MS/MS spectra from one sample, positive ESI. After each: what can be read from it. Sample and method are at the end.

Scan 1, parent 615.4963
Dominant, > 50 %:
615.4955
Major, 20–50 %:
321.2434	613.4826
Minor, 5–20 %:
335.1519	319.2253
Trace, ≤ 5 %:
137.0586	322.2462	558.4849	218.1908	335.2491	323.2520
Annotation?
Best ion formula, uncertain: C37H68NaO5+. This ion alone may not settle the call. tR 662 s.

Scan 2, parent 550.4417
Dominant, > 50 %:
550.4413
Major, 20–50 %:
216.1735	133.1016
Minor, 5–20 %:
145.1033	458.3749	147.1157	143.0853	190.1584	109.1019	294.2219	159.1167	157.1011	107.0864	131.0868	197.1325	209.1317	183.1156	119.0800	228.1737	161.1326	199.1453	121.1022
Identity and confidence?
By mass alone: 161.1326 C12H17+, 133.1016 C10H13+, 121.1022 C9H13+, 109.1019 C8H13+, 107.0864 C8H11+. tR 663 s.

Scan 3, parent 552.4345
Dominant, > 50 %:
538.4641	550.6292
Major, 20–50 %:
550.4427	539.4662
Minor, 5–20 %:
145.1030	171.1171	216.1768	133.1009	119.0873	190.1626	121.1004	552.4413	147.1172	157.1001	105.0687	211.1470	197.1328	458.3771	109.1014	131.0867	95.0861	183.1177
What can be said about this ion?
By mass alone: 171.1171 C13H15+, 147.1172 C11H15+, 131.0867 C10H11+, 109.1014 C8H13+, 95.0861 C7H11+. tR 667 s.

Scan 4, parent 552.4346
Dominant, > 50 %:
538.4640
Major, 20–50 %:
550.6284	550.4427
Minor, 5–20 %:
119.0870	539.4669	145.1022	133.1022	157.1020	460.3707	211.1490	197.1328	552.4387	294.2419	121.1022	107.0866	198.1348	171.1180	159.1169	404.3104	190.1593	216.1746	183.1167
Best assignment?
By mass alone: 171.1180 C13H15+, 159.1169 C12H15+, 157.1020 C12H13+, 145.1022 C11H13+, 133.1022 C10H13+, 121.1022 C9H13+, 107.0866 C8H11+. tR 669 s.

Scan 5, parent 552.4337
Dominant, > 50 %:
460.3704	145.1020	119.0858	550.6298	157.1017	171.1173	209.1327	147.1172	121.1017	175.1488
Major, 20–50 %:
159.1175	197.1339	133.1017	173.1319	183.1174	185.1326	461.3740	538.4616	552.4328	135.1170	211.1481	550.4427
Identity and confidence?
By mass alone: 171.1173 C13H15+, 159.1175 C12H15+, 157.1017 C12H13+, 147.1172 C11H15+, 145.1020 C11H13+, 135.1170 C10H15+, 133.1017 C10H13+, 121.1017 C9H13+, 119.0858 C9H11+. tR 673 s.

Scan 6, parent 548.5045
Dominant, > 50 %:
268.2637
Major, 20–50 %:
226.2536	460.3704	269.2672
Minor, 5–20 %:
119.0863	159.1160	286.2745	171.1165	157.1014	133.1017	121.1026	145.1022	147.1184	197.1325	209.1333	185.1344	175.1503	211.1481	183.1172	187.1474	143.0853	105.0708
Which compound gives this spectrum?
Ranked ion formulas (unconfirmed): C35H66NO3+ (score 0.68, explains 55%). If right, neutral C35H65NO3, [M+H]+. Under C35H66NO3+: assigned ions: 286.2745 C17H36NO2+, 268.2637 C17H34NO+, 226.2536 C15H32N+, 211.1481 C16H19+, 209.1333 C16H17+, 197.1325 C15H17+, 183.1172 C14H15+, 171.1165 C13H15+, 157.1014 C12H13+, 147.1184 C11H15+, 145.1022 C11H13+, 143.0853 C11H11+, 133.1017 C10H13+, 121.1026 C9H13+, 119.0863 C9H11+, 105.0708 C8H9+. tR 674 s.

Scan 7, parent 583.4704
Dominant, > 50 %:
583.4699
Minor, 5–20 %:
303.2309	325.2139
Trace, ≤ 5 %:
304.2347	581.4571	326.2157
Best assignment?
Best ion formula, uncertain: C36H64NaO4+. Confidence 0.61. tR 675 s.
Assigned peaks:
  583.4699 precursor
  325.2139 C20H30NaO2+
  303.2309 C18H32NaO2+

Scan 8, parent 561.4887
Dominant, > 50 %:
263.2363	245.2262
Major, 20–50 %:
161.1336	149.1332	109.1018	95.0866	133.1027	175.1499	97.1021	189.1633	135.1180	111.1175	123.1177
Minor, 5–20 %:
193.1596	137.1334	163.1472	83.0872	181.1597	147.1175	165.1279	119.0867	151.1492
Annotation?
Composition C36H65O4+; not identified further. Class: Fatty Acyls. Confidence 1.00. tR 675 s.
Assigned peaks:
  193.1596 C13H21O+
  181.1597 C12H21O+
  165.1279 C11H17O+
  161.1336 C12H17+
  151.1492 C11H19+
  149.1332 C11H17+
  147.1175 C11H15+
  137.1334 C10H17+
  135.1180 C10H15+
  133.1027 C10H13+
  123.1177 C9H15+
  119.0867 C9H11+
  111.1175 C8H15+
  109.1018 C8H13+
  97.1021 C7H13+
  95.0866 C7H11+

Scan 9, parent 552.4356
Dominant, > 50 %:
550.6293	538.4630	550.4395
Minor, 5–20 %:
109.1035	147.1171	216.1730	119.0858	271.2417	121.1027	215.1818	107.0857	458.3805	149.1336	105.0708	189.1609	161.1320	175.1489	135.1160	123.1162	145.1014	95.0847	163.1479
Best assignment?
By mass alone: 149.1336 C11H17+, 147.1171 C11H15+, 145.1014 C11H13+, 119.0858 C9H11+, 107.0857 C8H11+, 105.0708 C8H9+. tR 681 s.

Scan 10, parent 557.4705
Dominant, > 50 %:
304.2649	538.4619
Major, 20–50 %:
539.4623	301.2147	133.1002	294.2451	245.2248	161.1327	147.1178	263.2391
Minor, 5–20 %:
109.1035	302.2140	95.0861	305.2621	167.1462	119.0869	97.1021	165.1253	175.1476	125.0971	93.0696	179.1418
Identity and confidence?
By mass alone: 161.1327 C12H17+, 147.1178 C11H15+, 125.0971 C8H13O+, 97.1021 C7H13+, 95.0861 C7H11+, 93.0696 C7H9+. tR 682 s.

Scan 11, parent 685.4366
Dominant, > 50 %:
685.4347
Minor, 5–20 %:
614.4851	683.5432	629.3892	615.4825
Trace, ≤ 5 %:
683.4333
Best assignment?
Composition C42H63NaO4P+; not identified further. This ion alone may not settle the call. tR 688 s.

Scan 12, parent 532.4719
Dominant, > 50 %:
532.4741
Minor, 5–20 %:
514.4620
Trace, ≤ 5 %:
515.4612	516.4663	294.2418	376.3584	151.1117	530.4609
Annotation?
Likely formula C32H63NO3 ([M+Na]+, ion C32H63NNaO3+). Class: Sphingolipids. Confidence 0.83. tR 697 s.
Assigned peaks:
  532.4741 precursor
  514.4620 C32H61NNaO2+ loss of H2O
  376.3584 C25H46NO+
  294.2418 C16H33NNaO2+
  151.1117 C10H15O+

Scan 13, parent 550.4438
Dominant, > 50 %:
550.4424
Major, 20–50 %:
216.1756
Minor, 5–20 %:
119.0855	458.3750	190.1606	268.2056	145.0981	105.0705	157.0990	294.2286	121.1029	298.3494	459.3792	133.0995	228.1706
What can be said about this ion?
By mass alone: 145.0981 C6H13N2O2+, 119.0855 C9H11+, 105.0705 C8H9+. tR 700 s.

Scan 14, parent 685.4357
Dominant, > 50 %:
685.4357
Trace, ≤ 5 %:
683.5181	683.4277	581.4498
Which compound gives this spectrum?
Composition C42H63NaO4P+; not identified further. This ion alone may not settle the call. tR 703 s.

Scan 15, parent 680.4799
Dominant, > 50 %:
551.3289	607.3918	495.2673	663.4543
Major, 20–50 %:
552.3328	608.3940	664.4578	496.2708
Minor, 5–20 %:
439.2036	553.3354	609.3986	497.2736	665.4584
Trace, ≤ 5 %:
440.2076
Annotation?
Likely Tris(2,4-di-tert-butylphenyl)phosphate, CC(C)(C)c1ccc(OP(=O)(Oc2ccc(C(C)(C)C)cc2C(C)(C)C)Oc2ccc(C(C)(C)C)cc2C(C)(C)C)c(C(C)(C)C)c1 (C42H63O4P, [M+NH4]+). Class: Organic phosphoric acids and derivatives. Confidence 0.75. tR 708 s.
Structure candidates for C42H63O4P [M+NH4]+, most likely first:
  Tris(2,4-di-tert-butylphenyl)phosphate, CC(C)(C)c1ccc(OP(=O)(Oc2ccc(C(C)(C)C)cc2C(C)(C)C)Oc2ccc(C(C)(C)C)cc2C(C)(C)C)c(C(C)(C)C)c1 0.75
  something else 0.25
Assigned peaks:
  663.4543 C42H64O4P+ loss of NH3
  607.3918 C38H56O4P+ loss of C4H11N
  551.3289 C34H48O4P+
  495.2673 C30H40O4P+
  439.2036 C26H32O4P+

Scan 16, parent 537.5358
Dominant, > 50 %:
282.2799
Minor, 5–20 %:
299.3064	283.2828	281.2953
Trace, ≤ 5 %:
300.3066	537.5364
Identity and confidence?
[M+H]+ of C34H68N2O2; a weak lead is N-[2-(hexadecanoylamino)ethyl]hexadecanamide, CCCCCCCCCCCCCCCC(=O)NCCNC(=O)CCCCCCCCCCCCCCC or something close to it. Class: Fatty Acyls. Confidence 0.68. tR 716 s.
Structure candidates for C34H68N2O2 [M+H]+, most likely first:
  N-[2-(hexadecanoylamino)ethyl]hexadecanamide, CCCCCCCCCCCCCCCC(=O)NCCNC(=O)CCCCCCCCCCCCCCC 0.68
  something else 0.32
Assigned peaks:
  537.5364 precursor
  299.3064 C18H39N2O+
  282.2799 C18H36NO+
  281.2953 C18H37N2+

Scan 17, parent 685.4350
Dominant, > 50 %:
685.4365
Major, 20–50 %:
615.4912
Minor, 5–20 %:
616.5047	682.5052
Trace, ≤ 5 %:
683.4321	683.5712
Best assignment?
Best ion formula, uncertain: C42H63NaO4P+. This ion alone may not settle the call. tR 721 s.

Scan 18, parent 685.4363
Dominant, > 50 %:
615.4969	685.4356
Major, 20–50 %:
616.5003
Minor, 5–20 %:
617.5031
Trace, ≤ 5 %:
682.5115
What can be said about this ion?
Composition C42H63NaO4P+; not identified further. This ion alone may not settle the call. Much of the strong signal is not assigned to this ion. tR 723 s.

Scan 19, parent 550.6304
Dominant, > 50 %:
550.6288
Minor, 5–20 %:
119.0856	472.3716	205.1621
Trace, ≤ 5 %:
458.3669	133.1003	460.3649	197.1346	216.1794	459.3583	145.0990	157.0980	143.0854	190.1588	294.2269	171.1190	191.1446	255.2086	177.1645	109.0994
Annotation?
Best ion formula, uncertain: C38H80N+. tR 723 s.

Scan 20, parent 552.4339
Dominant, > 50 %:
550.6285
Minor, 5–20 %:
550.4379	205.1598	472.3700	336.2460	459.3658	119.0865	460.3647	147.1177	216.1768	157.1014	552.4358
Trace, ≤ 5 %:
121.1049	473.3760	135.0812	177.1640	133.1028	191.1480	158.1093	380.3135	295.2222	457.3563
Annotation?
By mass alone: 157.1014 C12H13+, 147.1177 C11H15+, 119.0865 C9H11+. tR 724 s.

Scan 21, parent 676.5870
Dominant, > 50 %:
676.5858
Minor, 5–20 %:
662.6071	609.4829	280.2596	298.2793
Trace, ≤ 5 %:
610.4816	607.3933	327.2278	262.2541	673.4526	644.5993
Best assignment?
Composition C40H79NNaO5+; not identified further. This ion alone may not settle the call. tR 737 s.

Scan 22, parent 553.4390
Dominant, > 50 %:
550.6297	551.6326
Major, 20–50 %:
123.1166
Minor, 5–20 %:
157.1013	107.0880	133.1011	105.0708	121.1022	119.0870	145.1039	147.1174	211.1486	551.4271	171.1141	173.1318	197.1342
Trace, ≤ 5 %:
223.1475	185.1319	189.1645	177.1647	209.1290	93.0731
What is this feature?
By mass alone: 171.1141 C8H15N2O2+, 157.1013 C12H13+, 147.1174 C11H15+, 133.1011 C10H13+, 121.1022 C9H13+, 105.0708 C8H9+. tR 775 s.

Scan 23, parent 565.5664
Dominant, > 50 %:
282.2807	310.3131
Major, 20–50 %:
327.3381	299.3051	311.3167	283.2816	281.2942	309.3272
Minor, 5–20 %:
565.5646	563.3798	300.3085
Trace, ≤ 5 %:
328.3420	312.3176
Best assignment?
Best ion formula, uncertain: C36H73N2O2+. This spectrum alone may not be enough to confirm it. tR 783 s.

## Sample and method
Source given for the study: food metagenome
Mass spectrometer: maXis
Study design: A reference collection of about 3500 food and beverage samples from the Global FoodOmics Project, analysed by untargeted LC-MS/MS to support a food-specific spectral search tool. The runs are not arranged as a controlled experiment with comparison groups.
Extract: ethanol
Method: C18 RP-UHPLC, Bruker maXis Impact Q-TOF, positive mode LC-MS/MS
Material: food and beverage
Project: Global Foodomics dataset 3500
Tags: food
